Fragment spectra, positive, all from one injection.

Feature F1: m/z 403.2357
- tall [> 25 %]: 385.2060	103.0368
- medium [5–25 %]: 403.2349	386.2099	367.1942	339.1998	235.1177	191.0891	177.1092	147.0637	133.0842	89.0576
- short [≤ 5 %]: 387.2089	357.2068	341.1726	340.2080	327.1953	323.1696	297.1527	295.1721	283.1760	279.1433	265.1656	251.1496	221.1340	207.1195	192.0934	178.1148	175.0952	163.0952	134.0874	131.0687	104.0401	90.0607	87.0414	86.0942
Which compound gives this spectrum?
Likely magnesium adduct ion: MgC14H36N4O6Na+. Retention time: 2.5 min.

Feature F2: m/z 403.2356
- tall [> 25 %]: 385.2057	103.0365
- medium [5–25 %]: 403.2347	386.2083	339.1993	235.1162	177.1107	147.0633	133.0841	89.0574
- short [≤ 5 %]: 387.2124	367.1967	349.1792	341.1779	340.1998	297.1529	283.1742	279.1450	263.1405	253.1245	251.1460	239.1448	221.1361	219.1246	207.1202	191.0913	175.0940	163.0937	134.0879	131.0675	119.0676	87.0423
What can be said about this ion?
Likely magnesium adduct ion: MgC14H36N4O6Na+. Retention time: 2.5 min.

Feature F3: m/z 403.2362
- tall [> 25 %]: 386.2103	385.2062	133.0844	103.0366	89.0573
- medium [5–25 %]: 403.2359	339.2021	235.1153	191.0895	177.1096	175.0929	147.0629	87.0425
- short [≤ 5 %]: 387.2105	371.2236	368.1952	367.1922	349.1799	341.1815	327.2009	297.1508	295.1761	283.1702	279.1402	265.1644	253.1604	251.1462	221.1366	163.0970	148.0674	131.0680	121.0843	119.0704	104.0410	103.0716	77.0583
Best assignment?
Likely magnesium adduct ion: MgC14H36N4O6Na+. Retention time: 2.5 min.

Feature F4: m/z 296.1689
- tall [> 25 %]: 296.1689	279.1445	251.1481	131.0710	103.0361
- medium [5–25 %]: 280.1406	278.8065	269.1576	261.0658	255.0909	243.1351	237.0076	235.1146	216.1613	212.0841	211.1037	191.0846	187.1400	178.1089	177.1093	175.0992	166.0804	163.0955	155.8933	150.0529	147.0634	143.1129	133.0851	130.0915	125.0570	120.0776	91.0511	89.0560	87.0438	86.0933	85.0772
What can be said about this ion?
Ion C12H26NO7+, likely [M+NH4]+ of C12H22O7; structure open. Retention time: 2.4 min.
Chance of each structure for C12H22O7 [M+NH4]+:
- 1,4,7,10,13,16-hexaoxacyclooctadecan-2-one, O=C1COCCOCCOCCOCCOCCO1, p=0.53
- 2-(1,4,7,10,13-pentaoxacyclopentadec-2-yl)acetic acid, O=C(O)CC1COCCOCCOCCOCCO1, p=0.06
- none of these, p=0.41
Peak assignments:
- m/z 87.0438 C4H7O2+
- m/z 125.0570 C7H9O2+ (C5H17NO5 lost)
- m/z 131.0710 C6H11O3+ (C6H15NO4 lost)
- m/z 147.0634 C6H11O4+ (C6H15NO3 lost)
- m/z 150.0529 C8H8NO2+ (C4H18O5 lost)
- m/z 163.0955 C7H15O4+ (C5H11NO3 lost)
- m/z 177.1093 C8H17O4+ (C4H9NO3 lost)
- m/z 235.1146 C10H19O6+ (C2H7NO lost)
- m/z 251.1481 C11H23O6+ (CH3NO lost)
- m/z 269.1576 C11H25O7+ (HCN lost)
- m/z 279.1445 C12H23O7+ (NH3 lost)
- m/z 296.1689 C12H26NO7+ precursor

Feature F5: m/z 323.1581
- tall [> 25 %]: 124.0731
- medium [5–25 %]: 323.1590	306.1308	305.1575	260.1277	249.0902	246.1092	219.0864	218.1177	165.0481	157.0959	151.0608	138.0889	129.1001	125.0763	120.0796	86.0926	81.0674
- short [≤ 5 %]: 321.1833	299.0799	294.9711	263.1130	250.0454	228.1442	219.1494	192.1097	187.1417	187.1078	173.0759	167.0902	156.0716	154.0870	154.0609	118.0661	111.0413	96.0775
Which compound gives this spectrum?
Best ion formula, uncertain: C16H23N2O5+. This scan alone may not settle the call. Retention time: 2.6 min.
Peak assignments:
- m/z 81.0674 C6H9+
- m/z 111.0413 C6H7O2+
- m/z 120.0796 C8H10N+
- m/z 124.0731 C7H10NO+ (C9H13NO4 lost)
- m/z 129.1001 C6H13N2O+ (C10H10O4 lost)
- m/z 138.0889 C8H12NO+ (C8H11NO4 lost)
- m/z 157.0959 C7H13N2O2+ (C9H10O3 lost)
- m/z 165.0481 C4H9N2O5+ (C12H14 lost)
- m/z 167.0902 C6H15O5+ (C10H8N2 lost)
- m/z 187.1078 C8H15N2O3+ (C8H8O2 lost)
- m/z 187.1417 C9H19N2O2+ (C7H4O3 lost)
- m/z 218.1177 C13H16NO2+ (C3H7NO3 lost)
- m/z 246.1092 C14H16NO3+ (C2H7NO2 lost)
- m/z 260.1277 C15H18NO3+ (CH5NO2 lost)
- m/z 306.1308 C16H20NO5+ (NH3 lost)
- m/z 323.1590 C16H23N2O5+ precursor

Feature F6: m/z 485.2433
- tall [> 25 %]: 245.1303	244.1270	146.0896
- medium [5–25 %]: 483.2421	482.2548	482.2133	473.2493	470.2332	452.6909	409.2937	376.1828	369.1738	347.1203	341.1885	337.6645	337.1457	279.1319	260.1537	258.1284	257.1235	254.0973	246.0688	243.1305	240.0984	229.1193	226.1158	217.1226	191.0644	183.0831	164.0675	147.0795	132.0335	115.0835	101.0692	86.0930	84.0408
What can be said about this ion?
By mass alone: 146.0896 C5H12N3O2+, 101.0692 C4H9N2O+. No formula scored well. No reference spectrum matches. Retention time: 2.6 min.

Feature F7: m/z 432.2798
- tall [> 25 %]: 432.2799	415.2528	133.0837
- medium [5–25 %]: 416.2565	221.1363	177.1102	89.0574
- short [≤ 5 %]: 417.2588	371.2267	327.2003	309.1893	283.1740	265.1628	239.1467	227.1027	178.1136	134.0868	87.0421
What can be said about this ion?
Likely Nonaethylene glycol, OCCOCCOCCOCCOCCOCCOCCOCCOCCO (C18H38O10, [M+NH4]+). Retention time: 2.6 min.
Chance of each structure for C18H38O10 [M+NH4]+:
- Nonaethylene glycol, OCCOCCOCCOCCOCCOCCOCCOCCOCCO, p=0.87
- none of these, p=0.13
Peak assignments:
- m/z 89.0574 C4H9O2+ from *CCOCCO
- m/z 177.1102 C8H17O4+ from *CCOCCOCCOCCO
- m/z 221.1363 C10H21O5+ from *CCOCCOCCOCCOCCO
- m/z 415.2528 C18H39O10+ (NH3 lost)
- m/z 432.2799 C18H42NO10+ precursor

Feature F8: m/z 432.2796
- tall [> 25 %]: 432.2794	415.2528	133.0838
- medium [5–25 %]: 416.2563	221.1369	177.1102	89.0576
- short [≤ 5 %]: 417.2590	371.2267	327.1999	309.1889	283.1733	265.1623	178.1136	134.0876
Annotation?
Likely Nonaethylene glycol, OCCOCCOCCOCCOCCOCCOCCOCCOCCO (C18H38O10, [M+NH4]+). Likely class: Organooxygen compounds. Retention time: 2.6 min.
Chance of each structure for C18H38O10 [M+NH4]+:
- Nonaethylene glycol, OCCOCCOCCOCCOCCOCCOCCOCCOCCO, p=0.87
- none of these, p=0.13
Peak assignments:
- m/z 89.0576 C4H9O2+ from *CCOCCO
- m/z 177.1102 C8H17O4+ from *CCOCCOCCOCCO
- m/z 221.1369 C10H21O5+ from *CCOCCOCCOCCOCCO
- m/z 415.2528 C18H39O10+ (NH3 lost)
- m/z 432.2794 C18H42NO10+ precursor

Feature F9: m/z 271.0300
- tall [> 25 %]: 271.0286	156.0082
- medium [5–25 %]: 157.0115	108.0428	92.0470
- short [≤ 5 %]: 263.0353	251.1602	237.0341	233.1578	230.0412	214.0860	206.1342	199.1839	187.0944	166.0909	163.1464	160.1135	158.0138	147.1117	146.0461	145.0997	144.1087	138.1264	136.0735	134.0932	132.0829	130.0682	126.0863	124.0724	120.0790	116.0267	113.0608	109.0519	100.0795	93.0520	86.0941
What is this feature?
Likely sulfamethizole, Cc1nnc(NS(=O)(=O)c2ccc(N)cc2)s1 (C9H10N4O2S2, [M+H]+). Likely class: Benzene and substituted derivatives. Retention time: 2.4 min.
Chance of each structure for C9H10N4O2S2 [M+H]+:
- sulfamethizole, Cc1nnc(NS(=O)(=O)c2ccc(N)cc2)s1, p=0.90
- none of these, p=0.10
Peak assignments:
- m/z 92.0470 C6H6N+ from *c1ccc(N)cc1
- m/z 108.0428 C6H6NO+ (C3H5N3OS2 lost)
- m/z 271.0286 C9H11N4O2S2+ precursor

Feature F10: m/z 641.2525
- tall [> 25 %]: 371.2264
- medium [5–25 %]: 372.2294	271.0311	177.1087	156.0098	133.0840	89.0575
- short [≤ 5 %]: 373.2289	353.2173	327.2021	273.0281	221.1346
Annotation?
By mass alone: 89.0575 C4H9O2+. Candidate ion formulas, none certain: C27H46O15P+ (100% of fragment height). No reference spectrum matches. Retention time: 2.5 min.

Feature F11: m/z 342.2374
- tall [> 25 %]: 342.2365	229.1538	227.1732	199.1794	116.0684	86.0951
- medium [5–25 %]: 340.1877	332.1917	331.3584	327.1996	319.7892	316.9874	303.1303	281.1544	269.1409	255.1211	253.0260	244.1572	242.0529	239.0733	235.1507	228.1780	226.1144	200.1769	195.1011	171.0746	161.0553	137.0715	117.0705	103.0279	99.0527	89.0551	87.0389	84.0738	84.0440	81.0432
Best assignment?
Best ion formula, uncertain: C17H32N3O4+. Retention time: 2.6 min.
Chance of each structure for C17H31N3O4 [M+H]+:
- Leu-Ile-Pro, CCC(C)C(NC(=O)C(N)CC(C)C)C(=O)N1CCCC1C(=O)O, p=0.15
- Ile-Ile-Pro, CCC(C)C(N)C(=O)NC(C(=O)N1CCCC1C(=O)O)C(C)CC, p=0.13
- Leu-Leu-Pro, CC(C)CC(N)C(=O)NC(CC(C)C)C(=O)N1CCCC1C(=O)O, p=0.13
- Ile-Leu-Pro, CCC(C)C(N)C(=O)NC(CC(C)C)C(=O)N1CCCC1C(=O)O, p=0.11
- none of these, p=0.48
Peak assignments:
- m/z 81.0432 C4H5N2+
- m/z 84.0440 C4H6NO+
- m/z 86.0951 C5H12N+
- m/z 99.0527 C4H7N2O+
- m/z 116.0684 C5H10NO2+
- m/z 137.0715 C7H9N2O+
- m/z 161.0553 C5H9N2O4+ (C12H23N lost)
- m/z 171.0746 C7H11N2O3+ (C10H21NO lost)
- m/z 195.1011 C11H15O3+ (C6H17N3O lost)
- m/z 199.1794 C11H23N2O+ (C6H9NO3 lost)
- m/z 226.1144 C10H16N3O3+ (C7H16O lost)
- m/z 227.1732 C12H23N2O2+ (C5H9NO2 lost)
- m/z 229.1538 C11H21N2O3+ (C6H11NO lost)
- m/z 342.2365 C17H32N3O4+ precursor

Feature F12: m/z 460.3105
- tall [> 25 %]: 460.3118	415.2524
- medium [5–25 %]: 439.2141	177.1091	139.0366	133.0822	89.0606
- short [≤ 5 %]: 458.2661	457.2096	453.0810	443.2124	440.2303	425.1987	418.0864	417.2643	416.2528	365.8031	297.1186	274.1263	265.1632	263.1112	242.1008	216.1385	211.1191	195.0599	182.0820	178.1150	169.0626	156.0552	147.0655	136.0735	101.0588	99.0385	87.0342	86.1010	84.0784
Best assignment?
Ion C20H46NO10+, likely [M+NH4]+ of C20H42O10; structure open. Likely class: Organooxygen compounds. This scan alone may not settle the call. Retention time: 2.6 min.
Chance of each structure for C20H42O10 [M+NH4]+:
- PEG-10EO, CCOCCOCCOCCOCCOCCOCCOCCOCCOCCO, p=0.44
- none of these, p=0.56
Peak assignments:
- m/z 89.0606 C4H9O2+
- m/z 101.0588 C5H9O2+
- m/z 139.0366 C7H7O3+
- m/z 147.0655 C6H11O4+
- m/z 169.0626 C12H9O+
- m/z 177.1091 C8H17O4+
- m/z 216.1385 C14H18NO+
- m/z 242.1008 C11H16NO5+
- m/z 415.2524 C18H39O10+ (C2H7N lost)
- m/z 460.3118 C20H46NO10+ precursor

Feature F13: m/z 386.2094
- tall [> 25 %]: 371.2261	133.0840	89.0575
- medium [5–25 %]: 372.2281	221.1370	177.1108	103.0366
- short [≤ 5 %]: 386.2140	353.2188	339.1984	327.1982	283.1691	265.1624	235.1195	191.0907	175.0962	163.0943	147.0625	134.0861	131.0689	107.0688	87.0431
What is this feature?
Likely magnesium adduct ion: MgC13H34N2O9+. This scan alone may not settle the call. Retention time: 2.5 min.

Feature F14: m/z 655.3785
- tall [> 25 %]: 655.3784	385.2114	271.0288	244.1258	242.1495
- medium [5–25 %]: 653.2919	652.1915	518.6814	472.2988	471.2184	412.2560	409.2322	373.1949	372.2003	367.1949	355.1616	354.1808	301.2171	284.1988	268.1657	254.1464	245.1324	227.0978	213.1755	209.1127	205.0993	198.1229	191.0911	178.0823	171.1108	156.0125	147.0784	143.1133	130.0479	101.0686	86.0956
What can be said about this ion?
By mass alone: 101.0686 C4H9N2O+, 86.0956 C5H12N+. Possible markers: 86.0956 (leucine or isoleucine immonium). No formula scored well. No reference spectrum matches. Retention time: 2.5 min.

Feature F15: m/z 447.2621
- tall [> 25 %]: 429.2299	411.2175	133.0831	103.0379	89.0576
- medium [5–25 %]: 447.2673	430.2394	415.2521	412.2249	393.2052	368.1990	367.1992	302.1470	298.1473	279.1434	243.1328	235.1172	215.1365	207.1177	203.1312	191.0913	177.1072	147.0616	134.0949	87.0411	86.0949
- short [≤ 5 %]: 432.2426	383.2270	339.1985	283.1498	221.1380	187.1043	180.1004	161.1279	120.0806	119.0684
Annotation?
Precursor loses H2O + NH3 to 412.2249. By mass alone: 103.0379 C4H7O3+, 89.0576 C4H9O2+, 86.0949 C5H12N+. Possible markers: 89.0576 (polyethylene glycol unit). No formula scored well. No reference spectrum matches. Retention time: 2.6 min.

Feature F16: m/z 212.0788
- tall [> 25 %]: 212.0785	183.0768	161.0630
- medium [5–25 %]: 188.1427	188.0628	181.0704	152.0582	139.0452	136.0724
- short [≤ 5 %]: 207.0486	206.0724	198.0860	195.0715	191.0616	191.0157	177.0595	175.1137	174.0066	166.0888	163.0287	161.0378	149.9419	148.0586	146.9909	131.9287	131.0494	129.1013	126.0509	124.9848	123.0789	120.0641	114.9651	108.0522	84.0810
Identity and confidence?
Precursor loses C2H4O2 to 152.0582. By mass alone: 120.0641 C4H10NO3+. No formula scored well. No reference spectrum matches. Retention time: 2.5 min.

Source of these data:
Source: Homo sapiens
MS platform: maXis
Study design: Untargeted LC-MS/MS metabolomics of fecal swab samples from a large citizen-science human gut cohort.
Clinical group: unhealthy (not otherwise specified)
Extract: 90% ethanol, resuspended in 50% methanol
Material: feces
Title: AmericanGut3K dataset
